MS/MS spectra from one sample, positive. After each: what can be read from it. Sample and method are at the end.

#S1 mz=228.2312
55.054:17[C4H7+] 62.060:19[C2H8NO+] 69.071:15[C5H9+] 84.019:6 97.100:25[C7H13+] 111.111:11 211.142:10 228.230:100[C14H30NO+ (precursor)]
Result: Tentative composition C14H30NO+. Confidence 0.65. Retention 896 s.

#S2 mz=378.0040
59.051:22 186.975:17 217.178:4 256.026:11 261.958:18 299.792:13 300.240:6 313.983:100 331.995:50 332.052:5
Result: Mass differences fit CH2O2 to 331.995. Formula candidates: C14H8N3O8S+ (66% of fragment height). Retention 905 s.

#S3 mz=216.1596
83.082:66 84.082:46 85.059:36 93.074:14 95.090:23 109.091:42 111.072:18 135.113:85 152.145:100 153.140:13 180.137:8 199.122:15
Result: Tentative composition C11H22NO3+. Some main peaks are unassigned, so the spectrum may be mixed. Retention 907 s.

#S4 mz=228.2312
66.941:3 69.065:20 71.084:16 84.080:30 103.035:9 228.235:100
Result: By mass alone: 84.080 C5H10N+, 71.084 C5H11+. Possible markers: 84.080 (lysine or pipecolate immonium). Retention 911 s.

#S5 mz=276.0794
85.007:2 149.005:1 154.949:4 157.071:18 181.057:8 201.054:6 210.066:18[C12H8N3O+ (loss of CH6OS)] 212.088:18 214.037:3 217.035:6 229.020:2 231.050:6 243.041:37 244.053:94[C12H10N3OS+ (loss of CH4O)] 244.999:3 245.039:5[C12H9N2O2S+ (loss of CH5N)] 258.066:6[C13H12N3OS+ (loss of H2O)] 276.082:100[C13H14N3O2S+ (precursor)]
Result: [M+H]+ of C13H13N3O2S, probably Collismycin A, COc1cc(-c2ccccn2)nc(C=NO)c1SC. Confidence 0.84. Retention 917 s.
Ranked candidates for C13H13N3O2S [M+H]+: Collismycin A, COc1cc(-c2ccccn2)nc(C=NO)c1SC 0.84; something else 0.16

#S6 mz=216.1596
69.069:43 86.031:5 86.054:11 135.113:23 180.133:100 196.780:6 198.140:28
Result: Tentative composition C11H22NO3+. Some main peaks are unassigned, so the spectrum may be mixed. Retention 918 s.

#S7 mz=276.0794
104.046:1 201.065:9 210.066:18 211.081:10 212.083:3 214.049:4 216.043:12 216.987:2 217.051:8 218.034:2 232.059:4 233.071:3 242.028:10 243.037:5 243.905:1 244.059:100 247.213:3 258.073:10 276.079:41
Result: Tentative composition C13H14N3O2S+. This scan alone may not settle the call. Some main peaks are unassigned, so the spectrum may be mixed. Retention 920 s.

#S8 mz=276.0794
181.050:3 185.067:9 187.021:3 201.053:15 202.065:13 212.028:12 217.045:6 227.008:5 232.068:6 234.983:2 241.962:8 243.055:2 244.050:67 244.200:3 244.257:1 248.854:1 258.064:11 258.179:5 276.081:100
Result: Tentative composition C13H14N3O2S+. Retention 929 s.

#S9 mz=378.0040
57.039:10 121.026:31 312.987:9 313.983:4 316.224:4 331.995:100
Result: Mass differences fit CH2O2 to 331.995. Formula candidates: C14H8N3O8S+ (80% of fragment height). Retention 941 s.

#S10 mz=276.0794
182.065:15[C9H12NOS+ (loss of C4H2N2O)] 185.078:6 187.020:2 188.057:1 195.126:1 196.885:3 198.068:1 202.068:13[C12H12NS+ (loss of CH2N2O2)] 202.126:1 210.065:13[C12H8N3O+ (loss of CH6OS)] 210.263:1 211.168:2 215.031:14 230.039:13[C11H8N3OS+ (loss of C2H6O)] 231.052:7 243.048:4 244.056:100[C12H10N3OS+ (loss of CH4O)] 244.965:2 258.073:27 276.080:91[C13H14N3O2S+ (precursor)]
Result: [M+H]+ of C13H13N3O2S, probably Collismycin A, COc1cc(-c2ccccn2)nc(C=NO)c1SC. Confidence 0.87. Retention 942 s.
Ranked candidates for C13H13N3O2S [M+H]+: Collismycin A, COc1cc(-c2ccccn2)nc(C=NO)c1SC 0.87; something else 0.13

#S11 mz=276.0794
58.042:7 170.073:4 200.032:2 200.074:4 202.072:12 210.061:18 211.069:11 212.079:8[C12H10N3O+ (loss of CH4OS)] 213.047:12[C12H9N2S+ (loss of CH5NO2)] 215.046:3 216.029:9 225.030:3 226.043:16[C12H8N3S+ (loss of CH6O2)] 229.041:17[C12H9N2OS+ (loss of CH5NO)] 231.057:35[C12H11N2OS+ (loss of CH3NO)] 242.028:20 243.035:8 244.053:100[C12H10N3OS+ (loss of CH4O)] 244.231:3 245.922:3 246.161:3 246.821:2 258.068:56[C13H12N3OS+ (loss of H2O)] 276.079:100[C13H14N3O2S+ (precursor)]
Result: Tentatively Collismycin A, COc1cc(-c2ccccn2)nc(C=NO)c1SC or a related isomer (C13H13N3O2S, [M+H]+). Class: Pyridines and derivatives. Confidence 0.67. Retention 955 s.
Ranked candidates for C13H13N3O2S [M+H]+: Collismycin A, COc1cc(-c2ccccn2)nc(C=NO)c1SC 0.33; something else 0.67

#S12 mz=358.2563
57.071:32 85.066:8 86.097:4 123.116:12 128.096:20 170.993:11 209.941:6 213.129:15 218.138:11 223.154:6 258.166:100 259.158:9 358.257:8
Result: Tentative composition C19H36NO5+. This scan alone may not settle the call. Some main peaks are unassigned, so the spectrum may be mixed. Retention 955 s.

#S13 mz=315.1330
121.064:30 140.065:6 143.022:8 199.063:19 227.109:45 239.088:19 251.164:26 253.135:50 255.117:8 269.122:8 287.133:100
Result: Tentative composition C17H19N2O4+. This scan alone may not settle the call. Retention 964 s.

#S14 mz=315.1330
104.927:22 109.976:5 120.075:22 140.073:7 175.087:23[C10H11N2O+] 199.113:8[C14H15O+] 210.083:27 211.113:4 212.094:27 213.098:7 227.116:100[C14H15N2O+ (loss of C3H4O3)] 228.287:5 255.106:24 269.292:6 270.110:4 287.130:25 299.077:15 299.706:5
Result: Ion C17H19N2O4+, likely [M+H]+ of C17H18N2O4; structure open. This scan alone may not settle the call. Confidence 0.75. Retention 966 s.

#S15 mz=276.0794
61.012:14[C2H5S+] 64.022:21[CH6NS+] 79.044:12 118.054:26 158.078:14 162.036:4 181.054:33 182.067:17 185.015:15 187.029:30 189.047:13[C10H9N2S+ (loss of C3H5NO2)] 198.080:15 201.042:6 210.065:100[C12H8N3O+ (loss of CH6OS)] 211.068:6 212.080:70[C12H10N3O+ (loss of CH4OS)] 214.089:8 215.048:9 216.038:47 223.100:15 226.009:9 231.062:72 242.030:20 243.042:37 243.262:7 244.053:77[C12H10N3OS+ (loss of CH4O)] 258.072:90 276.076:85
Result: Tentatively Collismycin A, COc1cc(-c2ccccn2)nc(C=NO)c1SC or a related isomer (C13H13N3O2S, [M+H]+). Confidence 0.58. Retention 968 s.
Ranked candidates for C13H13N3O2S [M+H]+: Collismycin A, COc1cc(-c2ccccn2)nc(C=NO)c1SC 0.35; something else 0.65

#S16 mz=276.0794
75.009:13 130.016:9 134.994:23 154.049:6 169.057:10 172.059:4 181.053:25 182.061:26[C12H8NO+ (loss of CH6N2OS)] 189.036:7[C11H9OS+ (loss of C2H5N3O)] 197.092:14 201.086:14 202.069:10[C12H12NS+ (loss of CH2N2O2)] 210.063:58 210.164:3 210.922:12 212.082:78[C12H10N3O+ (loss of CH4OS)] 215.045:5 216.030:23 226.044:5[C12H8N3S+ (loss of CH6O2)] 231.065:32 231.135:4 242.032:35 243.049:63 244.051:100[C12H10N3OS+ (loss of CH4O)] 245.301:7 258.065:52 258.839:3 276.077:36[C13H14N3O2S+ (precursor)]
Result: [M+H]+ of C13H13N3O2S; probably Collismycin A, COc1cc(-c2ccccn2)nc(C=NO)c1SC or a near isomer. Confidence 0.74. Retention 970 s.
Ranked candidates for C13H13N3O2S [M+H]+: Collismycin A, COc1cc(-c2ccccn2)nc(C=NO)c1SC 0.43; CSc1c(O)cc(-c2cccc(C)n2)nc1C=NO (in silico) 0.03; something else 0.54

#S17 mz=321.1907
55.052:33 83.079:24 137.090:20 197.115:15 215.126:100[C11H19O4+] 316.970:3
Result: Ion C15H29O7+, likely [M+H]+ of C15H28O7; structure open. This scan alone may not settle the call. Confidence 0.87. Retention 974 s.
Ranked candidates for C15H28O7 [M+H]+: O=C(O)CCCCCCCC(=O)OCCOCCOCCO (in silico) 0.10; O=C(CCCCCCCC(=O)OCCOCCO)OCCO (in silico) 0.06; something else 0.84

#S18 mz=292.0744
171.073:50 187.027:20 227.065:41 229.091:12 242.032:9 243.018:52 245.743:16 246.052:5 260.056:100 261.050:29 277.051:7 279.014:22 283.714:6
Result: Tentative composition C13H14N3O3S+. This scan alone may not settle the call. Some main peaks are unassigned, so the spectrum may be mixed. Retention 976 s.

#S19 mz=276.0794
168.062:4 169.057:11 171.001:2 174.037:6[C10H8NS+] 182.068:2 185.065:2 187.036:20 188.032:32 189.044:9 200.083:3 203.055:4 210.064:38[C12H8N3O+ (loss of CH6OS)] 211.072:5 212.080:46[C12H10N3O+ (loss of CH4OS)] 214.042:41[C11H8N3S+ (loss of C2H6O2)] 215.057:12 215.106:3 216.027:35 226.041:19[C12H8N3S+ (loss of CH6O2)] 226.081:6 226.249:4 226.754:3 231.056:100[C12H11N2OS+ (loss of CH3NO)] 242.037:59[C12H8N3OS+ (loss of CH6O)] 243.041:47 243.131:4 244.057:51 258.071:77[C13H12N3OS+ (loss of H2O)]
Result: Tentatively Collismycin A, COc1cc(-c2ccccn2)nc(C=NO)c1SC or a related isomer (C13H13N3O2S, [M+H]+). Confidence 0.59. Retention 994 s.
Ranked candidates for C13H13N3O2S [M+H]+: Collismycin A, COc1cc(-c2ccccn2)nc(C=NO)c1SC 0.36; something else 0.64

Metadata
Source: Streptomyces sp.
Mass spectrometer: 6530A Q-TOF LC/MS
Run details: latitude and longitude as deposited: 26.59 N, 102.03 W
Study: Mexican Actinobacterial Isolates
MassIVE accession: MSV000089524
